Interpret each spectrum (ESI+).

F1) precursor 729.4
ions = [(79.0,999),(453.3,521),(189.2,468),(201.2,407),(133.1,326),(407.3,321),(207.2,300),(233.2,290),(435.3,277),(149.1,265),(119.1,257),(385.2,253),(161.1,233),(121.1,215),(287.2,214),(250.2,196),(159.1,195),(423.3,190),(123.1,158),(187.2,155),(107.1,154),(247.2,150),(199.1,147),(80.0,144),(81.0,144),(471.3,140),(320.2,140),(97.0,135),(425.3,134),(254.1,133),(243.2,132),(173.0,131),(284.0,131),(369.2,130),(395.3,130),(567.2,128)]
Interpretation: Fragment formulas: 407.3 C29H43O+, 201.2 C15H21+, 189.2 C14H21+. Ion formula probably C41H61O11+. Retention 3.0 min.

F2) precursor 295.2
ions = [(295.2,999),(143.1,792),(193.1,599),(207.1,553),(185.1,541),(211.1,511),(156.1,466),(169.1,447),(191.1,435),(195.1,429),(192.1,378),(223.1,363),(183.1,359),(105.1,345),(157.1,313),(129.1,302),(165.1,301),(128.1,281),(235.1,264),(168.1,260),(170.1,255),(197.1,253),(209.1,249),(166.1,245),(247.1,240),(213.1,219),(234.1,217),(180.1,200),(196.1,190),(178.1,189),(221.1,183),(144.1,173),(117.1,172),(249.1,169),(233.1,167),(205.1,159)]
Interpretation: Peaks explained: 211.1 C15H15O+, 207.1 C16H15+, 193.1 C15H13+, 185.1 C14H17+, 169.1 C13H13+, 143.1 C11H11+. Ion formula probably C20H23O2+. Retention 2.6 min.

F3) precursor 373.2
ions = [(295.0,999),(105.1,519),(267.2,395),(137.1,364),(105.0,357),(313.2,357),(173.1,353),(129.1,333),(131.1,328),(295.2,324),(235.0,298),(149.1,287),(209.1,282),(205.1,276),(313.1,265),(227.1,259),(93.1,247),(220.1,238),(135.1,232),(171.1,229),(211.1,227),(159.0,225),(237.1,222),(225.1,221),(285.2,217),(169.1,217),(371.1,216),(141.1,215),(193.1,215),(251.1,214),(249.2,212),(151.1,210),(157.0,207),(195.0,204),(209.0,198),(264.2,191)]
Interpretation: Ion formula probably C22H29O5+. Retention 2.6 min.

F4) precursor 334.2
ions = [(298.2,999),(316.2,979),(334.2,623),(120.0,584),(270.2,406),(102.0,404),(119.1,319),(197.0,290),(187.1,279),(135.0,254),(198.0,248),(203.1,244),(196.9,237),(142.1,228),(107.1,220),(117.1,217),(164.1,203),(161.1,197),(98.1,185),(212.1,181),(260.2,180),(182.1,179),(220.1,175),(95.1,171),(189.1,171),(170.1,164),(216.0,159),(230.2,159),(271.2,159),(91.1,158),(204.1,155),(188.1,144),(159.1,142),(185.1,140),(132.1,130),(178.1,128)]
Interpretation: Ion formula probably C19H28NO4+. Retention 2.9 min.
Candidates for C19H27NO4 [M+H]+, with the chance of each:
Drotebanol, COc1ccc2c(c1OC)C13CCN(C)C(C2)C1(O)CCC(O)C3 0.33
not listed 0.67

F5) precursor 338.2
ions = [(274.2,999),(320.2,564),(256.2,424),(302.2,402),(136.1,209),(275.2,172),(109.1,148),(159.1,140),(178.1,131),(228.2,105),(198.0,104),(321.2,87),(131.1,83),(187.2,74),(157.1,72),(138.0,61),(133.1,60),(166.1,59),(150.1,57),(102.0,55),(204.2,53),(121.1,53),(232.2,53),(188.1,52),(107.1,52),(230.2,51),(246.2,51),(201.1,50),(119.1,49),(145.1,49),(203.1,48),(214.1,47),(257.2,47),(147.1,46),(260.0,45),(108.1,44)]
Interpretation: Ion formula probably C18H28NO5+. Retention 2.8 min.

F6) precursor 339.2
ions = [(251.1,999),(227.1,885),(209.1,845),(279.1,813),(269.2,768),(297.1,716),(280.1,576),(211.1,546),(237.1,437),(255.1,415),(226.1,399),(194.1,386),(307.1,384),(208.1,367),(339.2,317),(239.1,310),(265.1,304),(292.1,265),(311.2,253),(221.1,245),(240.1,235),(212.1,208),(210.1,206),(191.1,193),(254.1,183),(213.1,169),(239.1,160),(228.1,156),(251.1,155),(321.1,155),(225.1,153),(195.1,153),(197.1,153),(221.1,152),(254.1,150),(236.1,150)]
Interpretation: Ion formula probably C21H23O4+. Retention 3.3 min.

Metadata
Mass spectrometer: Maxis II HD Bruker q-TOF
Preparation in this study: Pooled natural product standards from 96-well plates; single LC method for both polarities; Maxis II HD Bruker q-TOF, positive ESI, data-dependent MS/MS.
Sample metadata: run type: standard
Project: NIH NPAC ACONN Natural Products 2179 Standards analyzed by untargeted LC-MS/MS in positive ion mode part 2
